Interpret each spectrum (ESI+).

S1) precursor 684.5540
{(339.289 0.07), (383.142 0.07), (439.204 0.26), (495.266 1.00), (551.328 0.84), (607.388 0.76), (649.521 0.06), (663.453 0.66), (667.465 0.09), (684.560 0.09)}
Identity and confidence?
Best ion formula, uncertain: C43H74NO5+. This scan alone may not settle the call. Some main peaks are unassigned, so the spectrum may be mixed. It comes off at 7.7 min.

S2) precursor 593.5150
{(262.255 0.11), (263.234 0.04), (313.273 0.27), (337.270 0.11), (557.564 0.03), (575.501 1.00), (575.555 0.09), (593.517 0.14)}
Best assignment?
Tentative formulas, best first: C37H69O5+, score 0.80. Top candidate: [M+H]+ of C37H68O5. Assuming C37H69O5+: fragment formulas: 575.501 C37H67O4+, 313.273 C19H37O3+. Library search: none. It comes off at 7.7 min.

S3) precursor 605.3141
{(271.206 0.18) "C19H27O+", (279.113 0.18), (297.121 0.03), (335.175 0.18), (549.267 0.01), (605.313 1.00) "precursor"}
Identity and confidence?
[M+H]+ of C33H50O6P2; best candidate, uncertain: Bis (2,4-di-tert-butylphenyl) pentaerythritol diphosphite, CC(C)(C)c1ccc(OP2OCC3(CO2)COP(Oc2ccc(C(C)(C)C)cc2C(C)(C)C)OC3)c(C(C)(C)C)c1. Likely class: Benzene and substituted derivatives. Confidence 0.52. It comes off at 7.8 min.
Candidates for C33H50O6P2 [M+H]+, with the chance of each: Bis (2,4-di-tert-butylphenyl) pentaerythritol diphosphite, CC(C)(C)c1ccc(OP2OCC3(CO2)COP(Oc2ccc(C(C)(C)C)cc2C(C)(C)C)OC3)c(C(C)(C)C)c1 (0.52) | CC(C)(C)c1cccc(C(C)(C)C)c1OP1OCC2(CO1)COP(Oc1c(C(C)(C)C)cccc1C(C)(C)C)OC2 (0.09) | CC(C)Cc1ccc(OP2OCC3(COP(Oc4ccc(C(C)(C)C)cc4CC(C)C)OC3)CO2)c(C(C)(C)C)c1 (0.06) | CC(C)(C)c1ccc(C(C)(C)C)c(OP2OCC3(CO2)COP(Oc2cc(C(C)(C)C)ccc2C(C)(C)C)OC3)c1 (0.06) | CC(C)(C)c1ccc(OP2COC3(CO2)COP(Oc2ccc(C(C)(C)C)cc2C(C)(C)C)OC3)c(C(C)(C)C)c1 (0.06) | something else (0.21)

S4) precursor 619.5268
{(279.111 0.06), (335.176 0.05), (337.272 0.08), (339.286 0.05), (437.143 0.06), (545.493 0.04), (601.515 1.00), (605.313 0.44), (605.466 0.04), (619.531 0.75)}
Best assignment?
Composition C39H71O5+; not identified further. This scan alone may not settle the call. It comes off at 7.8 min.

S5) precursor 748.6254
{(184.073 0.25) "C5H15NO4P+", (307.300 0.01), (339.288 0.17) "C21H39O3+", (392.290 0.08) "C24H40O4+•", (462.293 0.02), (589.553 0.04) "C39H73O3+", (641.510 0.06), (712.563 0.01), (730.574 0.27), (748.617 1.00) "precursor"}
Which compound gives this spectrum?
Composition C42H87NO7P+; not identified further. Likely class: Glycerophospholipids. Confidence 0.97. It comes off at 7.8 min.

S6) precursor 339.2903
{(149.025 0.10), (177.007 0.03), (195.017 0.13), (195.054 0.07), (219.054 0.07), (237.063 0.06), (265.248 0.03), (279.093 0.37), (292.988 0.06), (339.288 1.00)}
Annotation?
No formula scored well. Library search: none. It comes off at 8.0 min.

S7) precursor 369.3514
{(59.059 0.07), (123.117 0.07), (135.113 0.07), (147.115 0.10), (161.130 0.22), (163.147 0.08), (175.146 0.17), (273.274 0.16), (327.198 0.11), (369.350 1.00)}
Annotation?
Best ion formula, uncertain: C27H45+. It comes off at 8.1 min.

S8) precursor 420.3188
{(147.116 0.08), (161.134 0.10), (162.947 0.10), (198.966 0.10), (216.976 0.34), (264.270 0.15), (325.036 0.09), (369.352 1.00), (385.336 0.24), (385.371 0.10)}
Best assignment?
Fragments with one fitting formula: 147.116 C11H15+. No formula scored well. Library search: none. It comes off at 8.1 min.

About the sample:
Run type: pooled QC
Study: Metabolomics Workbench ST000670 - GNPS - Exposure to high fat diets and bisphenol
